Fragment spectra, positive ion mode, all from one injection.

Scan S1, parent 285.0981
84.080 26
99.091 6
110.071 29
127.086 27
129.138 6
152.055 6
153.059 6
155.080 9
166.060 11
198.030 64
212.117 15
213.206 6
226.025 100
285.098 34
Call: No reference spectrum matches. Formula: undetermined. Fragments with one fitting formula: 127.086 C6H11N2O+, 110.071 C5H8N3+, 99.091 C5H11N2+, 84.080 C5H10N+. Possible markers: 110.071 (histidine immonium), 84.080 (lysine or pipecolate immonium). RT 0.7 min. Collision energy 27.

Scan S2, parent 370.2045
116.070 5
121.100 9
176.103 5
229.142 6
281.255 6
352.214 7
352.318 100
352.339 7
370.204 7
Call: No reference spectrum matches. Formula: undetermined. Fragments with one fitting formula: 121.100 C9H13+, 116.070 C5H10NO2+. RT 0.9 min. Collision energy 27.

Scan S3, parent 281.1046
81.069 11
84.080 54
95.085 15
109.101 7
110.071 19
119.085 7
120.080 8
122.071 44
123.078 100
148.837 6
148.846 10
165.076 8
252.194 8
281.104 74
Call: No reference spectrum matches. Formula: undetermined. Fragments with one fitting formula: 122.071 C6H8N3+, 120.080 C8H10N+, 119.085 C9H11+, 110.071 C5H8N3+, 109.101 C8H13+, 95.085 C7H11+, 84.080 C5H10N+, 81.069 C6H9+. Possible markers: 110.071 (histidine immonium), 84.080 (lysine or pipecolate immonium). The spectrum may be mixed. RT 0.8 min. Collision energy 27.

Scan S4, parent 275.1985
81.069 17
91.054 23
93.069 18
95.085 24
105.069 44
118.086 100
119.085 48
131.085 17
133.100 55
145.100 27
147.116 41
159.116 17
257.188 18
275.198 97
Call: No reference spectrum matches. Formula: undetermined. Fragments with one fitting formula: 159.116 C12H15+, 147.116 C11H15+, 145.100 C11H13+, 133.100 C10H13+, 131.085 C10H11+, 119.085 C9H11+, 105.069 C8H9+, 95.085 C7H11+, 93.069 C7H9+, 91.054 C7H7+, 81.069 C6H9+. Possible markers: 91.054 (benzyl or tropylium). RT 0.8 min. Collision energy 27.

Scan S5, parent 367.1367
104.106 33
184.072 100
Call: Possibly a dimer of the ion at 184.072. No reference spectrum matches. Formula: undetermined. Fragments with one fitting formula: 104.106 C5H14NO+. Possible markers: 104.106 (choline). The spectrum may be mixed. RT 0.8 min. Collision energy 27.

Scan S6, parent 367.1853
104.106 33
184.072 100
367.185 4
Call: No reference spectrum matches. Ranked ion formulas (unconfirmed): C18H27N2O6+, score 0.09. Fragments with one fitting formula: 104.106 C5H14NO+. Possible markers: 104.106 (choline). RT 0.8 min. Collision energy 27.

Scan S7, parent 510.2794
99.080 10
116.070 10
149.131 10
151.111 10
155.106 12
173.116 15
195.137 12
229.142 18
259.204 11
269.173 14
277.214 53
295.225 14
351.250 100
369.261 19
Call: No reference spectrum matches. Formula: undetermined. Fragments with one fitting formula: 173.116 C9H17O3+, 155.106 C9H15O2+, 151.111 C10H15O+, 149.131 C11H17+, 116.070 C5H10NO2+, 99.080 C6H11O+. RT 0.8 min. Collision energy 27.

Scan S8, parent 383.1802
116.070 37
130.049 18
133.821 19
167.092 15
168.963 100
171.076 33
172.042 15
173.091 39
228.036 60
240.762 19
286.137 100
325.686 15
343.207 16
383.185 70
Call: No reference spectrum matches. Formula: undetermined. Fragments with one fitting formula: 173.091 C7H13N2O3+, 167.092 C7H11N4O+, 130.049 C5H8NO3+, 116.070 C5H10NO2+. RT 0.8 min. Collision energy 27.

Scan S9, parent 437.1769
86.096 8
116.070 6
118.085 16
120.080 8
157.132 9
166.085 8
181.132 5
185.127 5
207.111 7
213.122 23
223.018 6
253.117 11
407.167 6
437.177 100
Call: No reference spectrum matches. Ranked ion formulas (unconfirmed): C17H29N2O11+, score 0.89. The first would be C17H28N2O11 as [M+H]+. Assuming C17H29N2O11+: fragments: 253.117 C12H17N2O4+, 223.018 C5H7N2O8+, 213.122 C10H17N2O3+, 207.111 C11H15N2O2+, 185.127 C9H17N2O2+, 181.132 C10H17N2O+, 166.085 C9H12NO2+, 157.132 C8H17N2O+, 120.080 C8H10N+, 118.085 C5H12NO2+, 116.070 C5H10NO2+, 86.096 C5H12N+. RT 0.7 min. Collision energy 27.

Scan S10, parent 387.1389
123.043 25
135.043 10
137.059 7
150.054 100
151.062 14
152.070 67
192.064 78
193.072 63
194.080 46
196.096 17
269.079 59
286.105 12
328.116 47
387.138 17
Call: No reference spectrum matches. Formula: undetermined. Fragments with one fitting formula: 152.070 C8H10NO2+, 123.043 C7H7O2+. RT 0.7 min. Collision energy 27.

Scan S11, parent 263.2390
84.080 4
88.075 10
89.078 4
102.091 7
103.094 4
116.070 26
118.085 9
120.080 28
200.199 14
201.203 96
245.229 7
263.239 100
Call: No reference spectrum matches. Formula: undetermined. RT 0.8 min. Collision energy 27.

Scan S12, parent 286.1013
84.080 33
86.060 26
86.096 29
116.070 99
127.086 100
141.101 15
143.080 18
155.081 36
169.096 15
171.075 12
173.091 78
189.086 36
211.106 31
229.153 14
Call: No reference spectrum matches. Formula: undetermined. Fragments with one fitting formula: 173.091 C7H13N2O3+, 171.075 C7H11N2O3+, 155.081 C7H11N2O2+, 143.080 C6H11N2O2+, 141.101 C7H13N2O+, 127.086 C6H11N2O+, 116.070 C5H10NO2+, 86.096 C5H12N+, 86.060 C4H8NO+, 84.080 C5H10N+. Possible markers: 86.096 (leucine or isoleucine immonium), 84.080 (lysine or pipecolate immonium). The spectrum may be mixed. RT 0.7 min. Collision energy 27.

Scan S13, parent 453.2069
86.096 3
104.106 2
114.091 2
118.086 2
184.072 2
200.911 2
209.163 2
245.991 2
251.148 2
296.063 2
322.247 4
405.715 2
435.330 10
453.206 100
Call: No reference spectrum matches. Formula: undetermined. Fragments with one fitting formula: 118.086 C5H12NO2+, 114.091 C6H12NO+, 104.106 C5H14NO+, 86.096 C5H12N+. Possible markers: 104.106 (choline). RT 0.7 min. Collision energy 27.

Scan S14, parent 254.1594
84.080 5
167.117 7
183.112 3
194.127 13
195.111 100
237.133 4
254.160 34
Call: Best ion formula, uncertain: C10H24NO6+. This spectrum alone may not be enough to confirm it. RT 0.7 min. Collision energy 27.

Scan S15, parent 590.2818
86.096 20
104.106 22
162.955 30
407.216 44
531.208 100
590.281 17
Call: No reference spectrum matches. Ranked ion formulas (unconfirmed): C23H51ClNNaO10P+, score 0.52. Assuming C23H51ClNNaO10P+: peaks explained: 531.208 C20H42ClNaO10P+, 104.106 C5H14NO+, 86.096 C5H12N+. RT 0.8 min. Collision energy 27.

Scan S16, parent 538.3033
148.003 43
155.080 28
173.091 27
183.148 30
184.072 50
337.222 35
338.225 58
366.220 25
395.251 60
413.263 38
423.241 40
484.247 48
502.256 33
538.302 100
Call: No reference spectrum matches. Formula: undetermined. Fragments with one fitting formula: 173.091 C7H13N2O3+, 155.080 C7H11N2O2+. RT 0.7 min. Collision energy 27.

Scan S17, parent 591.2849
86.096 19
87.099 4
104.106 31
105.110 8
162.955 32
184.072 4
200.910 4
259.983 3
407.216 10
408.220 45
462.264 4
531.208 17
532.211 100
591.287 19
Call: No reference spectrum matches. Formula: undetermined. Fragments with one fitting formula: 104.106 C5H14NO+, 86.096 C5H12N+. Possible markers: 104.106 (choline). RT 0.8 min. Collision energy 27.

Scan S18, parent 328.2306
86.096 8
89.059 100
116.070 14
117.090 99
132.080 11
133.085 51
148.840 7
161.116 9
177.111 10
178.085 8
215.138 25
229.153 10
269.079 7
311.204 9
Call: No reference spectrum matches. Formula: undetermined. Fragments with one fitting formula: 117.090 C6H13O2+, 116.070 C5H10NO2+, 89.059 C4H9O2+, 86.096 C5H12N+. Possible markers: 89.059 (polyethylene glycol unit). RT 0.8 min. Collision energy 27.

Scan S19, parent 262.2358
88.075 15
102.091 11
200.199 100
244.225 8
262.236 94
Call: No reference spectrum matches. Formula: undetermined. Fragments with one fitting formula: 102.091 C5H12NO+, 88.075 C4H10NO+. RT 0.7 min. Collision energy 27.

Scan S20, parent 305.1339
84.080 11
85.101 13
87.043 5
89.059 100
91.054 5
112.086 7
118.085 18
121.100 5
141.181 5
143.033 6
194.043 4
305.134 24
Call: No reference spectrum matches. Ranked ion formulas (unconfirmed): C12H21N2O7+, score 0.76. The first would be C12H20N2O7 as [M+H]+. Assuming C12H21N2O7+: assigned ions: 194.043 C9H8NO4+, 143.033 C6H7O4+, 121.100 C9H13+, 118.085 C5H12NO2+, 91.054 C7H7+, 89.059 C4H9O2+, 87.043 C4H7O2+, 85.101 C6H13+, 84.080 C5H10N+. RT 0.8 min. Collision energy 27.

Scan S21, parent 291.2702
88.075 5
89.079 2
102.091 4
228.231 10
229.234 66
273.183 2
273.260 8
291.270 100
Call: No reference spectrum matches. Formula: undetermined. Fragments with one fitting formula: 88.075 C4H10NO+. RT 0.9 min. Collision energy 27.

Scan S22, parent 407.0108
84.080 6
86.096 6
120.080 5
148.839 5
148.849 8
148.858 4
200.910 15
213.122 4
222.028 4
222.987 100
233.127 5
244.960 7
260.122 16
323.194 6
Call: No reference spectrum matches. Formula: undetermined. Fragments with one fitting formula: 86.096 C5H12N+, 84.080 C5H10N+. RT 0.7 min. Collision energy 27.

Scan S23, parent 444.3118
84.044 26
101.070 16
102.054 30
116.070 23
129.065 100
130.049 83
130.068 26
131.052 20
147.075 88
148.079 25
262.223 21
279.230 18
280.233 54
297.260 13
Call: Best ion formula, uncertain: C27H42NO4+. This spectrum alone may not be enough to confirm it. Some main peaks are unassigned, so the spectrum may be mixed. RT 0.8 min. Collision energy 27.

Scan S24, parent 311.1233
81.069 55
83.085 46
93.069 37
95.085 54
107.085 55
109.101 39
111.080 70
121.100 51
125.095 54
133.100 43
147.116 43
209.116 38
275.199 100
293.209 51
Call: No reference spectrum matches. Formula: undetermined. Fragments with one fitting formula: 147.116 C11H15+, 133.100 C10H13+, 125.095 C8H13O+, 121.100 C9H13+, 111.080 C7H11O+, 109.101 C8H13+, 107.085 C8H11+, 95.085 C7H11+, 93.069 C7H9+, 83.085 C6H11+, 81.069 C6H9+. The spectrum may be mixed. RT 0.8 min. Collision energy 27.

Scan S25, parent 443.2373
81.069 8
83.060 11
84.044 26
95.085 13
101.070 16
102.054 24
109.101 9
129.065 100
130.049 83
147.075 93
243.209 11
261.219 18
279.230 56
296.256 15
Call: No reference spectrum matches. Ranked ion formulas (unconfirmed): C25H35N2O3S+, score 0.14; C21H35N2O8+, score 0.10. Fragments with one fitting formula: 147.075 C5H11N2O3+, 130.049 C5H8NO3+, 129.065 C5H9N2O2+, 109.101 C8H13+, 102.054 C4H8NO2+, 101.070 C4H9N2O+, 95.085 C7H11+, 84.044 C4H6NO+, 83.060 C4H7N2+, 81.069 C6H9+. Possible markers: 84.044 (glutamate or glutamine fragment). The spectrum may be mixed. RT 0.8 min. Collision energy 27.

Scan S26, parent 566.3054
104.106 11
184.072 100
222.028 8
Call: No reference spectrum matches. Ranked ion formulas (unconfirmed): C24H50NNaO10P+, score 0.36. Fragments with one fitting formula: 104.106 C5H14NO+. RT 0.8 min. Collision energy 27.

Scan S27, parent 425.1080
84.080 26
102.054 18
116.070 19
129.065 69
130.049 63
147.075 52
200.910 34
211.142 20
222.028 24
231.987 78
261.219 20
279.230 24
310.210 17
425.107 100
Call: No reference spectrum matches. Ranked ion formulas (unconfirmed): C13H22N4O10P+, score 0.19; C16H23N2NaO8P+, score 0.12. Neutral losses: C8H13NO5 to 222.028. Fragments with one fitting formula: 147.075 C5H11N2O3+, 130.049 C5H8NO3+, 129.065 C5H9N2O2+, 116.070 C5H10NO2+, 102.054 C4H8NO2+, 84.080 C5H10N+. Possible markers: 84.080 (lysine or pipecolate immonium). RT 0.8 min. Collision energy 27.

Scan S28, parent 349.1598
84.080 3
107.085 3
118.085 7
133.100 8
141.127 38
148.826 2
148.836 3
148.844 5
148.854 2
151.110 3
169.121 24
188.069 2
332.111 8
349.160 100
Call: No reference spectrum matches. Ranked ion formulas (unconfirmed): C14H25N2O8+, score 0.16. Fragments with one fitting formula: 169.121 C10H17O2+, 141.127 C9H17O+, 133.100 C10H13+, 118.085 C5H12NO2+, 107.085 C8H11+, 84.080 C5H10N+. RT 0.7 min. Collision energy 27.

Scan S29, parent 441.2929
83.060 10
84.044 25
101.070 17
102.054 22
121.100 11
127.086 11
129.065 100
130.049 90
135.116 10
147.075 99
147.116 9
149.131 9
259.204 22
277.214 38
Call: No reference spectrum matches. Formula: undetermined. Fragments with one fitting formula: 149.131 C11H17+, 147.116 C11H15+, 147.075 C5H11N2O3+, 135.116 C10H15+, 130.049 C5H8NO3+, 129.065 C5H9N2O2+, 127.086 C6H11N2O+, 121.100 C9H13+, 102.054 C4H8NO2+, 101.070 C4H9N2O+, 84.044 C4H6NO+, 83.060 C4H7N2+. Possible markers: 84.044 (glutamate or glutamine fragment). RT 0.8 min. Collision energy 27.

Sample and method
Organism: Helicoverpa armigera
Mass spectrometer: Thermo Fusion Tribrid Orbitrap
Medium: artificial diet
Material: whole larvae
Method: positive mode
Treatment: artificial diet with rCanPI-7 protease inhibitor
Time: late response (48 h)
Sample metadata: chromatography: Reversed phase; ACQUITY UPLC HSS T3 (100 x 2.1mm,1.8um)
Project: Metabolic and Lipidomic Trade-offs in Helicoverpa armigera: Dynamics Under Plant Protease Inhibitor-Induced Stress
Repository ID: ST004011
